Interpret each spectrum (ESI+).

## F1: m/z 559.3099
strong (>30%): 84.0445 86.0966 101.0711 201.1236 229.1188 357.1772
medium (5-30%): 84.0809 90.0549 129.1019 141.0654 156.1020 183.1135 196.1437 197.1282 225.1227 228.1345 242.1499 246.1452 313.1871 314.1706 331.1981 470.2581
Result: Likely formula C24H42N6O9 ([M+H]+, ion C24H43N6O9+). (p = 0.80). Retention 4.1 min.
Peak assignments: 84.0445: C4H6NO+ | 84.0809: C5H10N+ | 86.0966: C5H12N+ | 90.0549: C3H8NO2+ | 101.0711: C4H9N2O+ | 129.1019: C6H13N2O+ | 141.0654: C6H9N2O2+ | 156.1020: C8H14NO2+ | 183.1135: C9H15N2O2+ | 196.1437: C10H18N3O+ | 197.1282: C10H17N2O2+ | 201.1236: C9H17N2O3+ | 225.1227: C11H17N2O3+ | 228.1345: C10H18N3O3+ | 229.1188: C10H17N2O4+ | 242.1499: C11H20N3O3+ | 246.1452: C10H20N3O4+ | 313.1871: C14H25N4O4+ | 314.1706: C14H24N3O5+ | 331.1981: C14H27N4O5+ | 357.1772: C15H25N4O6+
Chance of each structure for C24H42N6O9 [M+H]+: CC(C)CC(NC(=O)C(N)CC(=O)O)C(=O)NC(CCC(N)=O)C(=O)NC(CC(C)C)C(=O)NC(C)C(=O)O (in silico), p=10% | other, p=90%

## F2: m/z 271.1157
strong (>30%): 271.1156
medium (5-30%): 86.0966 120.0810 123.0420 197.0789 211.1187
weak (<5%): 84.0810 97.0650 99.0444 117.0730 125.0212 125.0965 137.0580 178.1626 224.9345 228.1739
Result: Small ions: 125.0965 C8H13O+, 120.0810 C8H10N+, 99.0444 C5H7O2+, 97.0650 C6H9O+, 86.0966 C5H12N+, 84.0810 C5H10N+. Often a marker: 120.0810 (phenylalanine immonium), 86.0966 (leucine or isoleucine immonium), 84.0810 (lysine or pipecolate immonium); isomers are possible. No confident formula. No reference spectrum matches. Retention 4.2 min.

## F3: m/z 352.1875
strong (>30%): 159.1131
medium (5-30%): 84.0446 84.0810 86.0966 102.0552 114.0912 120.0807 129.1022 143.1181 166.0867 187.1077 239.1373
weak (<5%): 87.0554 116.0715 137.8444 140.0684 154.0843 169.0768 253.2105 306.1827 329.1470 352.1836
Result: Likely formula C17H25N3O5 ([M+H]+, ion C17H26N3O5+). (p = 0.98). Retention 3.9 min.
Peak assignments: 84.0446: C4H6NO+ | 84.0810: C5H10N+ | 86.0966: C5H12N+ | 87.0554: C3H7N2O+ | 102.0552: C4H8NO2+ | 114.0912: C6H12NO+ | 120.0807: C8H10N+ | 129.1022: C6H13N2O+ | 143.1181: C7H15N2O+ | 159.1131: C7H15N2O2+ | 166.0867: C9H12NO2+ | 187.1077: C8H15N2O3+ | 352.1836: C17H26N3O5+ precursor
Chance of each structure for C17H25N3O5 [M+H]+: Ser-Val-Phe, CC(C)C(NC(=O)C(N)CO)C(=O)NC(Cc1ccccc1)C(=O)O, p=24% | Val-Ser-Phe, CC(C)C(N)C(=O)NC(CO)C(=O)NC(Cc1ccccc1)C(=O)O, p=4% | other, p=72%

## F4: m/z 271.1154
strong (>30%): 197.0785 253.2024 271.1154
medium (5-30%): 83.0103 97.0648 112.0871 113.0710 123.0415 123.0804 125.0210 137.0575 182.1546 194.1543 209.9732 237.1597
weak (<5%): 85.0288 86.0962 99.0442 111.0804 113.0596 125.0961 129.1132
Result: Ion formula probably C11H20NaO6+. A better scan would help confirm this. Retention 4.7 min.

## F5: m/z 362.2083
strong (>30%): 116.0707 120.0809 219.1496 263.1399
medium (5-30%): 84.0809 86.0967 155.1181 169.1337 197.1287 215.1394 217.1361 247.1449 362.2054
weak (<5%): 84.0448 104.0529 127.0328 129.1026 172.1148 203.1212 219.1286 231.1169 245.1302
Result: Tentatively Phe-Val-Pro, CC(C)C(NC(=O)C(N)Cc1ccccc1)C(=O)N1CCCC1C(=O)O or a related isomer (C19H27N3O4, [M+H]+). (p = 0.51). Retention 4.2 min.
Peak assignments: 84.0448: C4H6NO+ | 84.0809: C5H10N+ | 86.0967: C5H12N+ | 116.0707: C5H10NO2+ | 120.0809: C8H10N+ | 155.1181: C8H15N2O+ | 169.1337: C9H17N2O+ | 197.1287: C10H17N2O2+ | 215.1394: C10H19N2O3+ | 219.1496: C13H19N2O+ | 247.1449: C14H19N2O2+ | 263.1399: C14H19N2O3+ (C5H9NO lost) | 362.2054: C19H28N3O4+ precursor
Chance of each structure for C19H27N3O4 [M+H]+: Phe-Val-Pro, CC(C)C(NC(=O)C(N)Cc1ccccc1)C(=O)N1CCCC1C(=O)O, p=9% | Val-Phe-Pro, CC(C)C(N)C(=O)NC(Cc1ccccc1)C(=O)N1CCCC1C(=O)O, p=7% | other, p=84%

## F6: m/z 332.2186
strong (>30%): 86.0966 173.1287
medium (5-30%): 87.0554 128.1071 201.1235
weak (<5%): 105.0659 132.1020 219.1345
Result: Tentatively Ser-Ile-Leu, CCC(C)C(NC(=O)C(N)CO)C(=O)NC(CC(C)C)C(=O)O or a related isomer (C15H29N3O5, [M+H]+). Likely class: Carboxylic acids and derivatives. (p = 0.51). Retention 4.1 min.
Peak assignments: 86.0966: C5H12N+ | 87.0554: C3H7N2O+ | 128.1071: C7H14NO+ | 173.1287: C8H17N2O2+ | 201.1235: C9H17N2O3+
Chance of each structure for C15H29N3O5 [M+H]+: Ser-Ile-Ile, CCC(C)C(NC(=O)C(NC(=O)C(N)CO)C(C)CC)C(=O)O, p=16% | Ser-Ile-Leu, CCC(C)C(NC(=O)C(N)CO)C(=O)NC(CC(C)C)C(=O)O, p=10% | Ser-Leu-Leu, CC(C)CC(NC(=O)C(CC(C)C)NC(=O)C(N)CO)C(=O)O, p=4% | Ser-Leu-Ile, CCC(C)C(NC(=O)C(CC(C)C)NC(=O)C(N)CO)C(=O)O, p=4% | other, p=66%

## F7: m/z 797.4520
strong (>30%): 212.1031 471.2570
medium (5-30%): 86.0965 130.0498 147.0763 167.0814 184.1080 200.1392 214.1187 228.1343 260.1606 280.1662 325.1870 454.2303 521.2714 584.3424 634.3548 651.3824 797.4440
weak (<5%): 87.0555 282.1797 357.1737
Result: Small ions: 167.0814 C8H11N2O2+, 147.0763 C5H11N2O3+, 130.0498 C5H8NO3+, 86.0965 C5H12N+. Often a marker: 86.0965 (leucine or isoleucine immonium); isomers are possible. No confident formula. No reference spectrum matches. Retention 4.6 min.

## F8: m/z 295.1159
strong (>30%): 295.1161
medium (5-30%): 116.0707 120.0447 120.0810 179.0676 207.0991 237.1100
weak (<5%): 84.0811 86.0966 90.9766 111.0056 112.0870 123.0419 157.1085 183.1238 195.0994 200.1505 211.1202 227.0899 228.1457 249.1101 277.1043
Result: Precursor loses CH2O2 to 249.1101. Candidate ion formulas, none certain: C11H15N6O4+ (score 0.62, explains 85%). The first would be C11H14N6O4 as [M+H]+. Under C11H15N6O4+: peaks explained: 277.1043 C11H13N6O3+, 249.1101 C10H13N6O2+, 237.1100 C9H13N6O2+, 207.0991 C8H11N6O+, 195.0994 C7H11N6O+, 183.1238 C8H15N4O+, 179.0676 C6H7N6O+, 120.0810 C8H10N+, 120.0447 C7H6NO+, 116.0707 C5H10NO2+, 112.0870 C5H10N3+, 86.0966 C5H12N+, 84.0811 C5H10N+. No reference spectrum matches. Retention 4.0 min.

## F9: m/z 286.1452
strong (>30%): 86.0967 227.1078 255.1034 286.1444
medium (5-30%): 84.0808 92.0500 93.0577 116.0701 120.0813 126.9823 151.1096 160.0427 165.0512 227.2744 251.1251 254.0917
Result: Likely formula C12H25NO3S ([M+Na]+, ion C12H25NNaO3S+). Another ion of the same compound would help confirm this. (p = 0.81). Retention 4.6 min.
Peak assignments: 84.0808: C5H10N+ | 86.0967: C5H12N+ | 92.0500: C6H6N+ | 116.0701: C5H10NO2+ | 120.0813: C8H10N+ | 126.9823: C3H4NaO2S+ | 151.1096: C8H16NaO+ | 160.0427: C6H10NO2S+ | 227.1078: C10H20NaO2S+ (C2H5NO lost) | 255.1034: C11H20NaO3S+ (CH5N lost) | 286.1444: C12H25NNaO3S+ precursor

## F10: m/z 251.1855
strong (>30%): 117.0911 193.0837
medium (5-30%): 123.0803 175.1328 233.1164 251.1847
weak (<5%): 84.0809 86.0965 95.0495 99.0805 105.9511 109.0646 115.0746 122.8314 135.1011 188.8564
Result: Likely formula C12H26O5 ([M+H]+, ion C12H27O5+). Likely class: Organooxygen compounds. (p = 0.98). Retention 4.6 min.
Peak assignments: 99.0805: C6H11O+ | 115.0746: C6H11O2+ | 117.0911: C6H13O2+ | 123.0803: C8H11O+ | 135.1011: C6H15O3+ | 175.1328: C9H19O3+ (C3H8O2 lost) | 251.1847: C12H27O5+ precursor
Chance of each structure for C12H26O5 [M+H]+: Tetrapropylene glycol, CC(O)COC(C)COC(C)COC(C)CO, p=45% | CC(O)COC(C)COCC(C)OCC(C)O, p=8% | CC(O)COCC(C)OC(C)COCC(C)O, p=7% | 1-[2-[2-(2-hydroxypropoxy)propoxy]propoxy]propan-2-ol, CC(O)COCC(C)OCC(C)OCC(C)O, p=5% | CC(CO)OC(C)COCC(C)OC(C)CO (in silico), p=3% | other, p=32%

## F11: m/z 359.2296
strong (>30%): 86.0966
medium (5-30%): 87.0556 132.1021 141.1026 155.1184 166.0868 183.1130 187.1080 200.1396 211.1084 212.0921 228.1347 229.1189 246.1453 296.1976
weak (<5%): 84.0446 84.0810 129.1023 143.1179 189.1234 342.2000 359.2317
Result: Tentatively Leu-Asn-Ile, CCC(C)C(NC(=O)C(CC(N)=O)NC(=O)C(N)CC(C)C)C(=O)O or a related isomer (C16H30N4O5, [M+H]+). (p = 0.52). Retention 4.0 min.
Peak assignments: 86.0966: C5H12N+ | 87.0556: C3H7N2O+ | 132.1021: C6H14NO2+ | 141.1026: C7H13N2O+ | 143.1179: C7H15N2O+ | 155.1184: C8H15N2O+ | 166.0868: C9H12NO2+ | 183.1130: C9H15N2O2+ | 187.1080: C8H15N2O3+ | 200.1396: C9H18N3O2+ | 211.1084: C10H15N2O3+ | 212.0921: C10H14NO4+ | 228.1347: C10H18N3O3+ | 229.1189: C10H17N2O4+ | 246.1453: C10H20N3O4+ | 296.1976: C15H26N3O3+ (CH5NO2 lost) | 359.2317: C16H31N4O5+ precursor
Chance of each structure for C16H30N4O5 [M+H]+: Leu-Asn-Ile, CCC(C)C(NC(=O)C(CC(N)=O)NC(=O)C(N)CC(C)C)C(=O)O, p=17% | Ile-Asn-Ile, CCC(C)C(N)C(=O)NC(CC(N)=O)C(=O)NC(C(=O)O)C(C)CC, p=12% | Ile-Asn-Leu, CCC(C)C(N)C(=O)NC(CC(N)=O)C(=O)NC(CC(C)C)C(=O)O, p=7% | Leu-Asn-Leu, CC(C)CC(N)C(=O)NC(CC(N)=O)C(=O)NC(CC(C)C)C(=O)O, p=6% | other, p=58%

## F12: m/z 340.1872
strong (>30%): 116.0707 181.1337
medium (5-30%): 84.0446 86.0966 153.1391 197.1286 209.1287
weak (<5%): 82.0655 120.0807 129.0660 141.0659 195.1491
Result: Tentatively CCC(C)C(NC(=O)C1CCC(=O)N1)C(=O)N1CCCC1C(=O)O or a related isomer (C16H25N3O5, [M+H]+). (p = 0.55). Retention 4.4 min.
Peak assignments: 84.0446: C4H6NO+ | 86.0966: C5H12N+ | 116.0707: C5H10NO2+ | 153.1391: C9H17N2+ | 181.1337: C10H17N2O+ | 197.1286: C10H17N2O2+ | 209.1287: C11H17N2O2+
Chance of each structure for C16H25N3O5 [M+H]+: CCC(C)C(NC(=O)C1CCC(=O)N1)C(=O)N1CCCC1C(=O)O, p=55% | CC(C)CC(NC(=O)C1CCC(=O)N1)C(=O)N1CCCC1C(=O)O, p=11% | other, p=34%

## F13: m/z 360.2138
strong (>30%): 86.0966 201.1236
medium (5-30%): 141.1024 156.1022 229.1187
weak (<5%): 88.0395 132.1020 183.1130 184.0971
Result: Tentatively Asp-Leu-Ile, CCC(C)C(NC(=O)C(CC(C)C)NC(=O)C(N)CC(=O)O)C(=O)O or a related isomer (C16H29N3O6, [M+H]+). (p = 0.52). Retention 4.2 min.
Peak assignments: 86.0966: C5H12N+ | 132.1020: C6H14NO2+ | 141.1024: C7H13N2O+ | 156.1022: C8H14NO2+ | 183.1130: C9H15N2O2+ | 201.1236: C9H17N2O3+ | 229.1187: C10H17N2O4+
Chance of each structure for C16H29N3O6 [M+H]+: Asp-Ile-Ile, CCC(C)C(NC(=O)C(NC(=O)C(N)CC(=O)O)C(C)CC)C(=O)O, p=11% | Asp-Leu-Ile, CCC(C)C(NC(=O)C(CC(C)C)NC(=O)C(N)CC(=O)O)C(=O)O, p=8% | Asp-Leu-Leu, CC(C)CC(NC(=O)C(CC(C)C)NC(=O)C(N)CC(=O)O)C(=O)O, p=7% | Asp-Ile-Leu, CCC(C)C(NC(=O)C(N)CC(=O)O)C(=O)NC(CC(C)C)C(=O)O, p=7% | other, p=67%

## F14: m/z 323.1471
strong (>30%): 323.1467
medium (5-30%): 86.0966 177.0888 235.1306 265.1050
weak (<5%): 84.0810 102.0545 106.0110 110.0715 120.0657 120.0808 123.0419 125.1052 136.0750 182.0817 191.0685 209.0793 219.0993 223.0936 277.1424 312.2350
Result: Precursor loses C6H10O4 to 177.0888. Small ions: 120.0657 C4H10NO3+, 110.0715 C5H8N3+, 86.0966 C5H12N+, 84.0810 C5H10N+. Often a marker: 86.0966 (leucine or isoleucine immonium); isomers are possible. Candidate ion formulas, none certain: C13H19N6O4+ (score 0.29, explains 88%). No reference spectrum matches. Retention 4.4 min.

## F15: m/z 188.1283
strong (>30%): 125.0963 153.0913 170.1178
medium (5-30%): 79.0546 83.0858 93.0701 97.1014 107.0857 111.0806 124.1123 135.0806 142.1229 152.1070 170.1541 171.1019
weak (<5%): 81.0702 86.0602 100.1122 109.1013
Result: [M+H]+ of C9H17NO3; best candidate, uncertain: 9-amino-9-oxononanoic acid, NC(=O)CCCCCCCC(=O)O. (p = 0.53). Retention 4.1 min.
Peak assignments: 79.0546: C6H7+ | 83.0858: C6H11+ | 93.0701: C7H9+ (C2H9NO3 lost) | 97.1014: C7H13+ (C2H5NO3 lost) | 107.0857: C8H11+ (CH7NO3 lost) | 111.0806: C7H11O+ (C2H7NO2 lost) | 124.1123: C8H14N+ (CH2O2 + H2O lost) | 125.0963: C8H13O+ (CH5NO2 lost) | 135.0806: C9H11O+ (2 H2O + NH3 lost) | 142.1229: C8H16NO+ (CH2O2 lost) | 152.1070: C9H14NO+ (2 H2O lost) | 153.0913: C9H13O2+ (H2O + NH3 lost) | 170.1178: C9H16NO2+ (H2O lost) | 171.1019: C9H15O3+ (NH3 lost)
Chance of each structure for C9H17NO3 [M+H]+: 9-amino-9-oxononanoic acid, NC(=O)CCCCCCCC(=O)O, p=53% | 8-amino-7-oxononanoic acid, CC(N)C(=O)CCCCCC(=O)O, p=7% | 8-amino-2-methyl-8-oxooctanoic acid, CC(CCCCCC(N)=O)C(=O)O, p=5% | other, p=35%

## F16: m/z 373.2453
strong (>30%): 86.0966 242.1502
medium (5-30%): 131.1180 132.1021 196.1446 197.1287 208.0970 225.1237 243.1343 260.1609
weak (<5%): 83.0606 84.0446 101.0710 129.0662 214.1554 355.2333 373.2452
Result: Tentatively Gln-Leu-Ile, CCC(C)C(NC(=O)C(CC(C)C)NC(=O)C(N)CCC(N)=O)C(=O)O or a related isomer (C17H32N4O5, [M+H]+). (p = 0.51). Retention 4.1 min.
Peak assignments: 84.0446: C4H6NO+ | 86.0966: C5H12N+ | 131.1180: C6H15N2O+ | 132.1021: C6H14NO2+ | 196.1446: C10H18N3O+ | 197.1287: C10H17N2O2+ | 225.1237: C11H17N2O3+ | 242.1502: C11H20N3O3+ | 243.1343: C11H19N2O4+ | 260.1609: C11H22N3O4+ | 373.2452: C17H33N4O5+ precursor

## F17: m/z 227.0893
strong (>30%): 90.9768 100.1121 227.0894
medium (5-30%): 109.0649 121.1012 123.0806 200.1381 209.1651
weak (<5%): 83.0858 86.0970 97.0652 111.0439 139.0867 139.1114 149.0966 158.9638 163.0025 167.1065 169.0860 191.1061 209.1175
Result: No confident formula. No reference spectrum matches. Retention 4.5 min.

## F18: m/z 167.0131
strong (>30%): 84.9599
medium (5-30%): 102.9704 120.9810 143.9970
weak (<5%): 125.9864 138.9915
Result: Reads as inorganic or metal-containing ion. (p = 0.80). Retention 4.2 min.

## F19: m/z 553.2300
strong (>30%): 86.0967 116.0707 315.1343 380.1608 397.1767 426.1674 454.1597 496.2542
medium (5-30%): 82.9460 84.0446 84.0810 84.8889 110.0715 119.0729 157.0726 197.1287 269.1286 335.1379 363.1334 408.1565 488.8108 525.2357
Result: Precursor loses CO to 525.2357. Small ions: 116.0707 C5H10NO2+, 110.0715 C5H8N3+, 86.0967 C5H12N+, 84.0810 C5H10N+, 84.0446 C4H6NO+. Often a marker: 86.0967 (leucine or isoleucine immonium), 84.0446 (glutamate or glutamine fragment); isomers are possible. No confident formula. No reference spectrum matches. Retention 4.5 min.

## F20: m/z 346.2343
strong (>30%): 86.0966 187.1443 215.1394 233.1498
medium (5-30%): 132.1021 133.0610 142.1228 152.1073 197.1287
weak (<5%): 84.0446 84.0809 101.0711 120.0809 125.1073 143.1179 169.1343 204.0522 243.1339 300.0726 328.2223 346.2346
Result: Tentatively Thr-Leu-Ile, CCC(C)C(NC(=O)C(CC(C)C)NC(=O)C(N)C(C)O)C(=O)O or a related isomer (C16H31N3O5, [M+H]+). Likely class: Polypeptides. (p = 0.52). Retention 4.2 min.
Peak assignments: 86.0966: C5H12N+ | 101.0711: C4H9N2O+ | 132.1021: C6H14NO2+ | 133.0610: C4H9N2O3+ | 142.1228: C8H16NO+ | 152.1073: C9H14NO+ | 169.1343: C9H17N2O+ | 187.1443: C9H19N2O2+ | 197.1287: C10H17N2O2+ | 215.1394: C10H19N2O3+ | 233.1498: C10H21N2O4+ | 346.2346: C16H32N3O5+ precursor
Chance of each structure for C16H31N3O5 [M+H]+: Thr-Ile-Ile, CCC(C)C(NC(=O)C(NC(=O)C(N)C(C)O)C(C)CC)C(=O)O, p=13% | Thr-Ile-Leu, CCC(C)C(NC(=O)C(N)C(C)O)C(=O)NC(CC(C)C)C(=O)O, p=7% | Thr-Leu-Ile, CCC(C)C(NC(=O)C(CC(C)C)NC(=O)C(N)C(C)O)C(=O)O, p=5% | other, p=75%

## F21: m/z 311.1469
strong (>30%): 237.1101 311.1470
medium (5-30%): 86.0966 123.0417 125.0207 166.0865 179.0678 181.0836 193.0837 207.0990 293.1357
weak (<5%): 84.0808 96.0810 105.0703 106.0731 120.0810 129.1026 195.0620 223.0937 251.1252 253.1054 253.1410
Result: Precursor loses H2O to 293.1357. Small ions: 166.0865 C9H12NO2+, 120.0810 C8H10N+, 105.0703 C8H9+, 96.0810 C6H10N+, 86.0966 C5H12N+, 84.0808 C5H10N+. No confident formula. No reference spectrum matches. Retention 4.5 min.

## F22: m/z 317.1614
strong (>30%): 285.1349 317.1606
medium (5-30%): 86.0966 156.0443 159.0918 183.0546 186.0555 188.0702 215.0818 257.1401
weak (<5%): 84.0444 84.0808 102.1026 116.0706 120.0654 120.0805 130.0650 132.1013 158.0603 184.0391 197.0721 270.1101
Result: Precursor loses CH4O to 285.1349, C2H4O2 to 257.1401. Small ions: 159.0918 C10H11N2+, 86.0966 C5H12N+. Candidate ion formulas, none certain: C16H21N4O3+ (score 0.45, explains 86%). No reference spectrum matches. Retention 4.4 min.

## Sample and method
Source given for the study: Coral
Acquired on: Q Exactive
Dataset: Coral Organelles
Tags: Coral, non-targted metabolomics
